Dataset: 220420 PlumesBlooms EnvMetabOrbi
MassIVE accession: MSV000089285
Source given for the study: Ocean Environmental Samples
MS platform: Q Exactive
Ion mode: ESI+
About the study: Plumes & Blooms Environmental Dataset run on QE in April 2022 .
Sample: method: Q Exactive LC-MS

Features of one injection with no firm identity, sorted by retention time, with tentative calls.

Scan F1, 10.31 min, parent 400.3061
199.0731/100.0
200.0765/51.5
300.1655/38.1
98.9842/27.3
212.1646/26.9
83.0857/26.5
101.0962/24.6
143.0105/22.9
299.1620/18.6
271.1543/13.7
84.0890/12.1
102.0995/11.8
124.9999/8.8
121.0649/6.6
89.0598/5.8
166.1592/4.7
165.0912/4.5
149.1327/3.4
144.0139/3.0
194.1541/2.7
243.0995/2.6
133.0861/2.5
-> Ion formula C22H42NO5+; adduct and structure open. Much of the strong signal is not assigned to this ion.

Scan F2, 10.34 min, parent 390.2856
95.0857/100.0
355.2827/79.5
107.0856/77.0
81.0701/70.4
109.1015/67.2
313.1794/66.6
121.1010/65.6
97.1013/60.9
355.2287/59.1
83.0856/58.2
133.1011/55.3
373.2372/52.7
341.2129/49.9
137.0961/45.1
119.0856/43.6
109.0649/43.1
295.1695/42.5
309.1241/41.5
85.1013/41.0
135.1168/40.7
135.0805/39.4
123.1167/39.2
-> Ion formula probably C20H40NO6+. Another ion of the same compound would help confirm this.
Peak formulas, by exact mass: 137.0961 C9H13O+; 135.1168 C10H15+; 135.0805 C9H11O+; 133.1011 C10H13+; 123.1167 C9H15+; 121.1010 C9H13+; 119.0856 C9H11+; 109.1015 C8H13+; 109.0649 C7H9O+; 107.0856 C8H11+; 97.1013 C7H13+; 95.0857 C7H11+; 85.1013 C6H13+; 83.0856 C6H11+; 81.0701 C6H9+

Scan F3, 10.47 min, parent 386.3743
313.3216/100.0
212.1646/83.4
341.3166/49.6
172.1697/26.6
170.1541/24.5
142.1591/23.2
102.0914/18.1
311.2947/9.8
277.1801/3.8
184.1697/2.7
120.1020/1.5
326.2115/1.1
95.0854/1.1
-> Ion formula probably C22H48N3O2+.
Peak formulas, by exact mass: 341.3166 C20H41N2O2+ loss of C2H7N; 313.3216 C19H41N2O+ loss of C3H7NO; 311.2947 C20H39O2+ loss of C2H9N3; 212.1646 C12H22NO2+; 172.1697 C10H22NO+; 170.1541 C10H20NO+; 142.1591 C9H20N+; 102.0914 C5H12NO+

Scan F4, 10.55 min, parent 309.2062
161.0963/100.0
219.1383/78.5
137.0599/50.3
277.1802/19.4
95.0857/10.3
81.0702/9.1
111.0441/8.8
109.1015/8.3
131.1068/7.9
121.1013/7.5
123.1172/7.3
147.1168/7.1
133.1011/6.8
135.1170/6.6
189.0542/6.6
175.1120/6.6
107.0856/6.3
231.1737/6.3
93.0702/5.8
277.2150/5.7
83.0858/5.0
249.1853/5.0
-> Likely formula C18H28O4 ([M+H]+, ion C18H29O4+).
Peak formulas, by exact mass: 277.1802 C17H25O3+ loss of CH4O; 249.1853 C16H25O2+ loss of C2H4O2; 231.1737 C16H23O+ loss of C2H6O3; 219.1383 C14H19O2+ loss of C4H10O2; 175.1120 C12H15O+; 161.0963 C11H13O+; 147.1168 C11H15+; 137.0599 C8H9O2+; 135.1170 C10H15+; 133.1011 C10H13+; 131.1068 C7H15O2+; 123.1172 C9H15+; 121.1013 C9H13+; 111.0441 C6H7O2+; 109.1015 C8H13+; 107.0856 C8H11+; 95.0857 C7H11+; 93.0702 C7H9+; 83.0858 C6H11+; 81.0702 C6H9+

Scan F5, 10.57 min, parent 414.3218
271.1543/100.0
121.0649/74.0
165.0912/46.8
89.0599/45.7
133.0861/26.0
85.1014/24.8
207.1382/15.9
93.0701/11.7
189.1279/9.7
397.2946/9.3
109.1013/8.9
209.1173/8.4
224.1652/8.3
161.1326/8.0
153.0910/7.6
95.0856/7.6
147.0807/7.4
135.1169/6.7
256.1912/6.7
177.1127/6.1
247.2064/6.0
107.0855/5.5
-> Likely formula C23H40O5 ([M+NH4]+, ion C23H44NO5+).
Structure candidates for C23H40O5 [M+NH4]+, most likely first: CCCCCCC(C)(C)c1ccc(OCCOCCOCCOCCO)cc1 (0.30); something else (0.70)
Peak formulas, by exact mass: 397.2946 C23H41O5+ loss of NH3; 271.1543 C14H23O5+; 256.1912 C14H26NO3+; 224.1652 C13H22NO2+; 209.1173 C12H17O3+; 207.1382 C13H19O2+; 189.1279 C13H17O+; 165.0912 C10H13O2+; 161.1326 C12H17+; 153.0910 C9H13O2+; 147.0807 C10H11O+; 135.1169 C10H15+; 121.0649 C8H9O+; 109.1013 C8H13+; 107.0855 C8H11+; 95.0856 C7H11+; 93.0701 C7H9+; 85.1014 C6H13+

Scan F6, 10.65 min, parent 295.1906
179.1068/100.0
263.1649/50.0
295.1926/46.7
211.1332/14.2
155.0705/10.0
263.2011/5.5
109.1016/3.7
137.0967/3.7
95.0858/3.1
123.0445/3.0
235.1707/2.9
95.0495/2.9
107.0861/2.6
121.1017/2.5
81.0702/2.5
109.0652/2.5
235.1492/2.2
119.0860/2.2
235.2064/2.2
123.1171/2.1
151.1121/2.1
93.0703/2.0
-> Likely formula C17H26O4 ([M+H]+, ion C17H27O4+).
Peak formulas, by exact mass: 295.1926 C17H27O4+ precursor; 263.1649 C16H23O3+ loss of CH4O; 211.1332 C12H19O3+ loss of C5H8O; 179.1068 C11H15O2+; 155.0705 C8H11O3+

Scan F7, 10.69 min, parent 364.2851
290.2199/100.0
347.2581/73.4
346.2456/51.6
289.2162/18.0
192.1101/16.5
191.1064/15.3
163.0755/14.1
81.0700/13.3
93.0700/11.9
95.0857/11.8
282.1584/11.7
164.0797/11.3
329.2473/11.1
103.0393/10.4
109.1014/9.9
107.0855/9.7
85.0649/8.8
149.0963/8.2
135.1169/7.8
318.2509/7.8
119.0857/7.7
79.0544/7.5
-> Likely formula C22H34O3 ([M+NH4]+, ion C22H38NO3+).

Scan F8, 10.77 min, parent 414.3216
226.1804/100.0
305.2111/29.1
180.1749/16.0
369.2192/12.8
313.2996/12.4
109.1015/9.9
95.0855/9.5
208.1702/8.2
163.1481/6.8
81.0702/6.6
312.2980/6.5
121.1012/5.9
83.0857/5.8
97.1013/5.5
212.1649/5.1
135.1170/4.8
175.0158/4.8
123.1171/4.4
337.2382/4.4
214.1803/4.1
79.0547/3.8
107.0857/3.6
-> Ion formula probably C23H44NO5+. A better scan would help confirm this.
Peak formulas, by exact mass: 337.2382 C20H33O4+ loss of C3H11NO; 226.1804 C13H24NO2+; 214.1803 C12H24NO2+; 212.1649 C12H22NO2+; 208.1702 C13H22NO+; 180.1749 C12H22N+; 163.1481 C12H19+; 135.1170 C10H15+; 123.1171 C9H15+; 121.1012 C9H13+; 109.1015 C8H13+; 97.1013 C7H13+; 95.0855 C7H11+; 83.0857 C6H11+; 81.0702 C6H9+

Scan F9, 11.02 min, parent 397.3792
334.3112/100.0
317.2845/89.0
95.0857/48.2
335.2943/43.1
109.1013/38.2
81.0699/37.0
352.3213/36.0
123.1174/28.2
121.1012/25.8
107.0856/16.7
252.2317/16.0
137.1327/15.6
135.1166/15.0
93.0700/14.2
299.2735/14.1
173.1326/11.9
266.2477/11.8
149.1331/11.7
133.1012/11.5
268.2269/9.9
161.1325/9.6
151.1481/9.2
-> Losses from the precursor: C2H7N to 352.3213. By mass alone: 173.1326 C13H17+, 161.1325 C12H17+, 151.1481 C11H19+, 149.1331 C11H17+, 137.1327 C10H17+, 135.1166 C10H15+, 133.1012 C10H13+, 123.1174 C9H15+, 121.1012 C9H13+, 109.1013 C8H13+, 107.0856 C8H11+, 95.0857 C7H11+, 93.0700 C7H9+, 81.0699 C6H9+. Candidate ion formulas, none certain: C24H49N2O2+, score 0.35.

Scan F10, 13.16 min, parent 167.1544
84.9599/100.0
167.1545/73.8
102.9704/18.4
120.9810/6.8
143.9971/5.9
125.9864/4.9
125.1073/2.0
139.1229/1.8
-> Ion formula probably C10H19N2+. This spectrum alone may not be enough to confirm it. Much of the strong signal is not assigned to this ion.

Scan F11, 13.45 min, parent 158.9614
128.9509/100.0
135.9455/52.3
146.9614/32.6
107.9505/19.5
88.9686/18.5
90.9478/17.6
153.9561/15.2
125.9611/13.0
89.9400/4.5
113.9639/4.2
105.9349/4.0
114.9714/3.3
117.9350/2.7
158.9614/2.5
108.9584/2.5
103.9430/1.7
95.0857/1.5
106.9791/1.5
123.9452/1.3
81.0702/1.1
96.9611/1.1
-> Likely inorganic or metal-containing ion.

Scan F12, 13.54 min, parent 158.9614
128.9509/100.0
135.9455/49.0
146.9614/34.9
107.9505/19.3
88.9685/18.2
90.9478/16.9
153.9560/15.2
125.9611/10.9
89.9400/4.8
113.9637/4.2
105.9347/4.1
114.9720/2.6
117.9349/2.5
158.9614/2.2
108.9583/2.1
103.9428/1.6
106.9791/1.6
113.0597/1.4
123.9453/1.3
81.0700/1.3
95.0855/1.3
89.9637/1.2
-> Likely inorganic or metal-containing ion.

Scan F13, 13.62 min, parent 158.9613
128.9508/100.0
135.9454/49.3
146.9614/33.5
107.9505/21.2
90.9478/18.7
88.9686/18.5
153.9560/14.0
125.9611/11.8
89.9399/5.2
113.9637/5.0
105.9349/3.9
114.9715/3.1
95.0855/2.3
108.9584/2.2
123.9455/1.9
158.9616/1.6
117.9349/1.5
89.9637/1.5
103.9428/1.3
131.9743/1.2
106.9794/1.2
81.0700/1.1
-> Likely inorganic or metal-containing ion.
